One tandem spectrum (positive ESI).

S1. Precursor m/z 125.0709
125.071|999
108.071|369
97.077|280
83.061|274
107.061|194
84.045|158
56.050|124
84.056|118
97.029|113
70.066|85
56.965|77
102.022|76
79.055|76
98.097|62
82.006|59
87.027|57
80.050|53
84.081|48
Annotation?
The ion is C6H9N2O+. This scan alone may not settle the call. Confidence 0.92. It comes off at 4.8 min.
Assigned peaks: 125.071 precursor; 107.061 C6H7N2+ loss of H2O; 97.077 C5H9N2+ loss of CO; 84.045 C4H6NO+ loss of C2H3N; 83.061 C4H7N2+ loss of C2H2O; 80.050 C5H6N+ loss of CH3NO; 70.066 C4H8N+ loss of C2HNO; 56.050 C3H6N+ loss of C3H3NO

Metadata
Organism or sample type: Arabidopsis thaliana
MS platform: Q Exactive
Preparation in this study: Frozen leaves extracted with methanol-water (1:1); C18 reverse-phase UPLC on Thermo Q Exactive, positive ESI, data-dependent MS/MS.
Sample metadata: setting: ambient light; material: leaves; genotype: sulfotransferase 2a mutant; method: C18 reverse phase, positive ESI, Q Exactive; treatment: wounding; extract: methanol-water (1:1); time: 0 h after wounding
Data set: Athaliana WT mutant 0-6h positive mode
Accession: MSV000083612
